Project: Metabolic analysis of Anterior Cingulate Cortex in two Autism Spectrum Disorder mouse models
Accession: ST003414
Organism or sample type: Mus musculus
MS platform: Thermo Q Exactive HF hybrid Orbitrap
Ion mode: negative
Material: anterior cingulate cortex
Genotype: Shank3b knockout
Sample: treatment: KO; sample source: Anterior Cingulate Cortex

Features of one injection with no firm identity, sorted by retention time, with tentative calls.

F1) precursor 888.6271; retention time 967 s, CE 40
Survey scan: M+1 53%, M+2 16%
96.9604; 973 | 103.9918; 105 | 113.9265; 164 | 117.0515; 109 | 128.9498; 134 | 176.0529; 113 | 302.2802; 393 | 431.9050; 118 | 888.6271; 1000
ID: A weak lead: SHexCer 42:2;O2, C48H91NO11S, [M-H]-.

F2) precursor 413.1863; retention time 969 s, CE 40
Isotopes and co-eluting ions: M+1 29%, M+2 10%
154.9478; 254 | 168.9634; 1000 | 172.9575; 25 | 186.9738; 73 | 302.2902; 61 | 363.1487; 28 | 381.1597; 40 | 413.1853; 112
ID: Ranked ion formulas (unconfirmed): C17H33O9S- (53% of fragment height).

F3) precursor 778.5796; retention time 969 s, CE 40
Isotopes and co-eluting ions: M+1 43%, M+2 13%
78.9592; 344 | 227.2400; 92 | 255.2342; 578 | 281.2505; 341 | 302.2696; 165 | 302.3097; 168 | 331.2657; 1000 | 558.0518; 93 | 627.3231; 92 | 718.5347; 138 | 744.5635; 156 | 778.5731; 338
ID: C45H81NO7P-; most likely C45H82NO7P as [M-H]-. No structure assigned. This scan alone may not settle the call. Estimated probability 0.88.
Peak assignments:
78.9592 O3P-
255.2342 C16H31O2-
281.2505 C18H33O2-
331.2657 C22H35O2-
718.5347 C43H75O6P-•
778.5731 C45H81NO7P- (precursor)

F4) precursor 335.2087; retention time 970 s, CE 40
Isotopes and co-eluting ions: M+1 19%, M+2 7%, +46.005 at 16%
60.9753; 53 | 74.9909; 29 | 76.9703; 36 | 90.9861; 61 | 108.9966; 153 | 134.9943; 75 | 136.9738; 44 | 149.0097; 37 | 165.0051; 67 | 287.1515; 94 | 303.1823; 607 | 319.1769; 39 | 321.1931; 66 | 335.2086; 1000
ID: Precursor loses CH4O to 303.1823. Ranked ion formulas (unconfirmed): C16H31O7- (60% of fragment height). Top candidate: [M-H]- of C16H32O7. If C16H31O7-: peaks explained: 321.1931 C15H29O7-, 319.1769 C15H27O7-, 303.1823 C15H27O6-, 287.1515 C14H23O6-, 165.0051 C4H5O7-, 149.0097 C4H5O6-, 136.9738 C2HO7-, 134.9943 C3H3O6-.

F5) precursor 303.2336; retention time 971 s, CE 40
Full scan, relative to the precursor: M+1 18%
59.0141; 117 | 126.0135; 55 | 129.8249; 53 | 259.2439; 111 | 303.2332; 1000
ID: C20H31O2-; most likely C20H32O2 as [M-H]-. No structure assigned. Estimated probability 0.89.
Peak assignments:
59.0141 C2H3O2-
259.2439 C19H31- (CO2 lost)
303.2332 C20H31O2- (precursor)

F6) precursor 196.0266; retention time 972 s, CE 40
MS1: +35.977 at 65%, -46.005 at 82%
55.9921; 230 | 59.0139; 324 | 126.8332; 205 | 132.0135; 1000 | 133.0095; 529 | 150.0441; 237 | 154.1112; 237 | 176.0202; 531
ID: Precursor loses HF to 176.0202.

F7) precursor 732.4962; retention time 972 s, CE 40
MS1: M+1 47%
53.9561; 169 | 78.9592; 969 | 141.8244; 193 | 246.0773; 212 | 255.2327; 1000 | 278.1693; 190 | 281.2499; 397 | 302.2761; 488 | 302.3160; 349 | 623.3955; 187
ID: Ranked ion formulas (unconfirmed): C35H76NO10P2- (76% of fragment height).

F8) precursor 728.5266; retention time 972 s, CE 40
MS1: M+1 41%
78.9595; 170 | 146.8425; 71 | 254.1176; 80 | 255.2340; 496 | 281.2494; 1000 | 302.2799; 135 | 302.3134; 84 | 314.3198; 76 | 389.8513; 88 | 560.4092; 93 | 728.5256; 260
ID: Tentative composition C40H75NO8P-. Estimated probability 0.72.
Peak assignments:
78.9595 O3P-
254.1176 C9H21NO5P-
255.2340 C16H31O2-
281.2494 C18H33O2-
560.4092 C30H59NO6P-
728.5256 C40H75NO8P- (precursor)
Chance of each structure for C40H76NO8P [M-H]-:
0.11 PE-NMe(18:2(9Z,12Z)/16:0), CCCCCC=CCC=CCCCCCCCC(=O)OCC(COP(=O)(O)OCCNC)OC(=O)CCCCCCCCCCCCCCC
0.09 PE-NMe(16:0/18:2(9Z,12Z)), CCCCCC=CCC=CCCCCCCCC(=O)OC(COC(=O)CCCCCCCCCCCCCCC)COP(=O)(O)OCCNC
0.80 not listed
